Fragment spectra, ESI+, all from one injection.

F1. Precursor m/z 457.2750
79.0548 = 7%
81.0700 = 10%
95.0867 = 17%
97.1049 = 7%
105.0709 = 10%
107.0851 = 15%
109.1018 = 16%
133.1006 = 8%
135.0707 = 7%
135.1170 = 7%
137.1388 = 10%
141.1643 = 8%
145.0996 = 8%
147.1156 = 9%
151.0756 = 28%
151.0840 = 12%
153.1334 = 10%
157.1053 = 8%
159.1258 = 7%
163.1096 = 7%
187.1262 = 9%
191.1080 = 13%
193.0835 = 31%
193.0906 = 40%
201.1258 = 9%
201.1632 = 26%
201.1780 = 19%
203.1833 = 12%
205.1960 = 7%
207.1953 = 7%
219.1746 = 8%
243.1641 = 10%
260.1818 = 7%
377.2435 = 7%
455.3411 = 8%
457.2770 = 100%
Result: Small ions: 151.0756 C9H11O2+, 135.1170 C10H15+, 133.1006 C10H13+, 107.0851 C8H11+, 81.0700 C6H9+. RT 691 s.

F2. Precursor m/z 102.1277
46.0647 = 12% "C2H8N+ (loss of C4H8)"
53.0131 = 1%
53.0369 = 2%
58.0648 = 29% "C3H8N+ (loss of C3H8)"
59.0541 = 3%
59.0601 = 12%
59.0671 = 2%
60.0619 = 1%
72.0810 = 4% "C4H10N+ (loss of C2H6)"
74.0963 = 18% "C4H12N+ (loss of C2H4)"
75.0989 = 2%
77.9686 = 1%
82.0632 = 1%
102.1277 = 100% "precursor"
Result: [M+H]+ of C6H15N, probably Triethylamine, CCN(CC)CC. Class: Organonitrogen compounds. RT 693 s.
Candidates for C6H15N [M+H]+, with the chance of each: Triethylamine, CCN(CC)CC (0.82); none of these (0.18)

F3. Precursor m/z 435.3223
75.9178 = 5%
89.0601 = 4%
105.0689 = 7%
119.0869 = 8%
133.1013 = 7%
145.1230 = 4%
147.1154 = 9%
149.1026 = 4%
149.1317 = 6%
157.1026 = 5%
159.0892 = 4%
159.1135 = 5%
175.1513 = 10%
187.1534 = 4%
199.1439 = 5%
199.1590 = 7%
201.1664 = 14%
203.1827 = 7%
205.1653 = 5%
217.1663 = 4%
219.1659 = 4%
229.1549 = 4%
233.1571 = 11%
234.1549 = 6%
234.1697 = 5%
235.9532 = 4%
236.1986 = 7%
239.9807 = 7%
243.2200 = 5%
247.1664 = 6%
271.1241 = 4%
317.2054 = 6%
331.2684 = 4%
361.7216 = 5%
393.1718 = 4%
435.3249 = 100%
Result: Best ion formula, uncertain: C28H44NaO2+. RT 693 s.

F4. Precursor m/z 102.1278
46.0647 = 10% "C2H8N+ (loss of C4H8)"
47.0464 = 1%
53.9249 = 4%
58.0405 = 6%
58.0650 = 35% "C3H8N+ (loss of C3H8)"
59.0613 = 12%
59.9161 = 4%
60.0419 = 1%
60.0559 = 2%
61.0595 = 2%
72.0795 = 4%
73.0846 = 2%
74.0964 = 11% "C4H12N+ (loss of C2H4)"
75.0996 = 2%
95.0185 = 2%
100.0759 = 2%
100.1118 = 1%
102.1276 = 100% "precursor"
Result: Best ion formula, uncertain: C6H16N+. The call may need more than this one scan. RT 694 s.
Candidates for C6H15N [M+H]+, with the chance of each: Triethylamine, CCN(CC)CC (0.52); none of these (0.48)

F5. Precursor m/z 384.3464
57.0693 = 8% "C4H9+"
69.0695 = 8% "C5H9+"
81.0702 = 12% "C6H9+"
83.0856 = 18% "C6H11+"
93.0689 = 10% "C7H9+"
95.0859 = 11% "C7H11+"
97.0638 = 13% "C6H9O+"
97.1014 = 30% "C7H13+"
100.0753 = 14% "C5H10NO+"
107.0848 = 7% "C8H11+"
109.1021 = 16% "C8H13+"
111.0791 = 10%
111.1158 = 18% "C8H15+"
114.0919 = 10% "C6H12NO+"
121.1021 = 11%
123.1202 = 15%
125.1283 = 8%
128.1072 = 7% "C7H14NO+"
136.1198 = 6%
156.1370 = 7%
167.1408 = 9%
177.1702 = 8%
181.1643 = 9%
184.1700 = 8% "C11H22NO+"
212.2081 = 8%
214.0348 = 9%
224.9036 = 7%
226.2186 = 7%
268.2612 = 7%
303.3006 = 18%
320.3086 = 7%
321.3102 = 18%
322.3185 = 10%
338.3416 = 100% "C22H44NO+ (loss of CH2O2)"
338.3855 = 7%
339.3468 = 41%
Result: Ion formula C23H46NO3+; adduct and structure open. This scan alone may not settle the call. RT 694 s.

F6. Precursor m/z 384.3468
55.0533 = 6% "C4H7+"
57.0693 = 6% "C4H9+"
81.0687 = 12%
83.0850 = 18% "C6H11+"
85.1000 = 6%
93.0705 = 10% "C7H9+"
95.0851 = 16% "C7H11+"
97.0646 = 9% "C6H9O+"
97.0997 = 19%
100.0751 = 19% "C5H10NO+"
106.8913 = 7%
107.0907 = 10%
109.1011 = 16% "C8H13+"
111.0800 = 10% "C7H11O+"
111.1166 = 12% "C8H15+"
114.0917 = 11% "C6H12NO+"
121.1002 = 15% "C9H13+"
123.1155 = 9%
128.1073 = 7% "C7H14NO+"
135.1183 = 8%
136.1228 = 5%
137.1354 = 5%
163.1484 = 5% "C12H19+"
180.1460 = 5%
184.1670 = 6%
184.1791 = 5%
203.1774 = 5%
218.0773 = 7%
226.2119 = 5%
254.2533 = 10%
279.2614 = 5%
303.3049 = 13% "C22H39+ (loss of CH7NO3)"
321.3211 = 29%
322.3172 = 8%
338.3422 = 100% "C22H44NO+ (loss of CH2O2)"
339.3456 = 31%
Result: C23H46NO3+; most likely C23H45NO3 as [M+H]+. No structure assigned. RT 695 s.

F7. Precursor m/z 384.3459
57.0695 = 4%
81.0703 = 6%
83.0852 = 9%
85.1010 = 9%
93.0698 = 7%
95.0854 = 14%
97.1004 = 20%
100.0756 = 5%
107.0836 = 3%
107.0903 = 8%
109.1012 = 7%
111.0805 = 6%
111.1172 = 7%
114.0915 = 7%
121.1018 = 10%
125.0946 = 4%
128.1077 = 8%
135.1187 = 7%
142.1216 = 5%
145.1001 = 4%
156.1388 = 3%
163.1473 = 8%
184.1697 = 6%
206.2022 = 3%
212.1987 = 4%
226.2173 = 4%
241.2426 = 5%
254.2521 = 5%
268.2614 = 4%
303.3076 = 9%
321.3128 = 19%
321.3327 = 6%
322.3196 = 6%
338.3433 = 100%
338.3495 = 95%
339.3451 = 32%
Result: Ion formula C23H46NO3+; adduct and structure open. This scan alone may not settle the call. RT 696 s.

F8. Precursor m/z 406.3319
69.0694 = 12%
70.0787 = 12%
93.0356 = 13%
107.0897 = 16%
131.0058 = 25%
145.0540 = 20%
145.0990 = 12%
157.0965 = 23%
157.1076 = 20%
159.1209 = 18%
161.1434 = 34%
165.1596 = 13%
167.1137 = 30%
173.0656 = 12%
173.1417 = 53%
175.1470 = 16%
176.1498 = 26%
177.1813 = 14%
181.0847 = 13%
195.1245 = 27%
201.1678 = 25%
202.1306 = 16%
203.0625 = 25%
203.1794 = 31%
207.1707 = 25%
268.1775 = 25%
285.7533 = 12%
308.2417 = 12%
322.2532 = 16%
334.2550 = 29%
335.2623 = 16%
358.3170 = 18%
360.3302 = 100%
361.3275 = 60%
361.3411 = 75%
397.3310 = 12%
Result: Small ions: 157.0965 C7H13N2O2+, 69.0694 C5H9+. RT 696 s.

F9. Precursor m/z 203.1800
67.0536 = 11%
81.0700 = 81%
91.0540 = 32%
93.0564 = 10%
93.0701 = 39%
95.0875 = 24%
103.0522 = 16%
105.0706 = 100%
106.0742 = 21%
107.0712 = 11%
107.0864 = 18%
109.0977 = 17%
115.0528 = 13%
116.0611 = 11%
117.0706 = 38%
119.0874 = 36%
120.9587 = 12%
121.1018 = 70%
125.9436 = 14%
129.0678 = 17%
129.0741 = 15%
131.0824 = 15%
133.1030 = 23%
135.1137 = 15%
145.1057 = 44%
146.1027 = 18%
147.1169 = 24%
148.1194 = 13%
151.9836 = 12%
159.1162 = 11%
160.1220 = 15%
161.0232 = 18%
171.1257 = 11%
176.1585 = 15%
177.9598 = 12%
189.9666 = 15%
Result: Losses from the precursor: C4H8 to 147.1169. Small ions: 159.1162 C12H15+, 147.1169 C11H15+, 93.0701 C7H9+, 91.0540 C7H7+, 81.0700 C6H9+. Possible markers: 91.0540 (benzyl or tropylium). RT 698 s.

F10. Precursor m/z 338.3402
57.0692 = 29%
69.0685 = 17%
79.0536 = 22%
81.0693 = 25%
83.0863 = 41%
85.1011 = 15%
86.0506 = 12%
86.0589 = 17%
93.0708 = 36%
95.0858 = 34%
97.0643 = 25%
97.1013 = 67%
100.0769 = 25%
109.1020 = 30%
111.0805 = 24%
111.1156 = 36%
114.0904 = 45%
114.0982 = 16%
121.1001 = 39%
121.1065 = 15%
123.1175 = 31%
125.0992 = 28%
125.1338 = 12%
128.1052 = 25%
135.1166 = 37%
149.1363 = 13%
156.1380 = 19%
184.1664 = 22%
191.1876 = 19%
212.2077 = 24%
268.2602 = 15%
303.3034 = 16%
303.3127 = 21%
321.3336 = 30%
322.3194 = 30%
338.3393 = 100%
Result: Losses from the precursor: H2O + NH3 to 303.3034. Small ions: 156.1380 C9H18NO+, 135.1166 C10H15+, 111.0805 C7H11O+, 97.1013 C7H13+, 97.0643 C6H9O+, 95.0858 C7H11+, 85.1011 C6H13+, 81.0693 C6H9+. RT 699 s.

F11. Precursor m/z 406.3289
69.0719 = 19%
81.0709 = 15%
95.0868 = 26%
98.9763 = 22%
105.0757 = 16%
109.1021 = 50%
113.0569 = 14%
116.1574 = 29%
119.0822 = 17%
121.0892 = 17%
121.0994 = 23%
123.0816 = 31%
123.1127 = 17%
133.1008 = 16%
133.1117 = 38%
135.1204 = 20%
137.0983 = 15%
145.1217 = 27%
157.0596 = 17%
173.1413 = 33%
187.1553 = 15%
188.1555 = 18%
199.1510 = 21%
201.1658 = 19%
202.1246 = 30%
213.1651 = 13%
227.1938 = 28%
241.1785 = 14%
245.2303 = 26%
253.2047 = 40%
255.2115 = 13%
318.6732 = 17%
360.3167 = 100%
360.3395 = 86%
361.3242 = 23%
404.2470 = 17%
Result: Small ions: 145.1217 C8H17O2+, 133.1008 C10H13+. RT 699 s.

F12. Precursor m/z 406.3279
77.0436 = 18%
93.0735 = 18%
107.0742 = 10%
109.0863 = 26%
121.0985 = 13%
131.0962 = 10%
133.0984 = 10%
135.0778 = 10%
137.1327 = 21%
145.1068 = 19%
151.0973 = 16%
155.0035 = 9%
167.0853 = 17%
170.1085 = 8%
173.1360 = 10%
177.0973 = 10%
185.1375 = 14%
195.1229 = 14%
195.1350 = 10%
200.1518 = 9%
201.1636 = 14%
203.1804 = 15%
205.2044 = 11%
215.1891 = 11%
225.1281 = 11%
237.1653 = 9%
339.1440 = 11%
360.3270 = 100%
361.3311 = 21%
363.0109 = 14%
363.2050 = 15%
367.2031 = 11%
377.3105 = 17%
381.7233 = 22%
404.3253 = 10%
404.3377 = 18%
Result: Small ions: 151.0973 C7H11N4+, 137.1327 C10H17+. RT 700 s.

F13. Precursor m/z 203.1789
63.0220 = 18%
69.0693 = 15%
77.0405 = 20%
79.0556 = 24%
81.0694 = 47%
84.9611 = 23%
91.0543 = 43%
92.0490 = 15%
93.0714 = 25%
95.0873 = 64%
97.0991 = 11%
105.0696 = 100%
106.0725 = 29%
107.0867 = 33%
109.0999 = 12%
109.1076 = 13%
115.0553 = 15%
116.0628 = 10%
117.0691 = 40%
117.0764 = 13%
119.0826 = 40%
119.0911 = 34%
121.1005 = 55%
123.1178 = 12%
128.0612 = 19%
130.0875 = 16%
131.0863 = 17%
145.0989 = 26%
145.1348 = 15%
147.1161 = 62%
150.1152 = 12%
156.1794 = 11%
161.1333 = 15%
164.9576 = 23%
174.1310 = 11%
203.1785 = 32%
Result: Ion formula C15H23+; adduct and structure open. RT 701 s.

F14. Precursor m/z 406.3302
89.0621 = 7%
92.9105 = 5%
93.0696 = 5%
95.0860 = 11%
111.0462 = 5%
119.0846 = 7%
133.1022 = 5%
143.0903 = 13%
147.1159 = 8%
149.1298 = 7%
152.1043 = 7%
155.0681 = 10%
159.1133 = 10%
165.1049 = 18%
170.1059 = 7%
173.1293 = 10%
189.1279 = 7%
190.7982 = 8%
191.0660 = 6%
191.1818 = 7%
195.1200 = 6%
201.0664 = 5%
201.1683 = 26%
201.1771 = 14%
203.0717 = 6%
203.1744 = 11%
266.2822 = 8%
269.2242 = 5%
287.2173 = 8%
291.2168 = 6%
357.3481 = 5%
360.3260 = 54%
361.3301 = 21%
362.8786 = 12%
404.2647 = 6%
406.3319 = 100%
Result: Ion formula C25H44NO3+; adduct and structure open. RT 701 s.

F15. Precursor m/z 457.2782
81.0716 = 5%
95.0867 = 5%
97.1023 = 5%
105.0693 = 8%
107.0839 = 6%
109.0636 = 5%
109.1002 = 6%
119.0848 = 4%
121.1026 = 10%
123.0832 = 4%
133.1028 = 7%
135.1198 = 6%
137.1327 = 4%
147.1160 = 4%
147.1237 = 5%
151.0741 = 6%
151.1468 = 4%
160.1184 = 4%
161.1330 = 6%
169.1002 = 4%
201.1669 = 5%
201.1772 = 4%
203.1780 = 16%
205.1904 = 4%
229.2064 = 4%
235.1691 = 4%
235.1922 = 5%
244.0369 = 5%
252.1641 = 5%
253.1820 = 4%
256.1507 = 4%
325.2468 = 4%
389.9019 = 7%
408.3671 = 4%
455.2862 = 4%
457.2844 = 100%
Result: Small ions: 147.1237 C5H15N4O+, 137.1327 C10H17+, 105.0693 C8H9+. RT 702 s.

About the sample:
Organism or sample type: Dictyotales
Acquired on: UHPLC-ESI-MS qTof
Preparation in this study: Algal samples extracted, analysed by UHPLC-ESI-qTOF MS/MS.
Study design: Metabolomic profiles of a worldwide collection of brown algae of the order Dictyotales were acquired to link chemistry to phylogeny and environment. Runs are individual algal specimens plus methanol blanks.
Project: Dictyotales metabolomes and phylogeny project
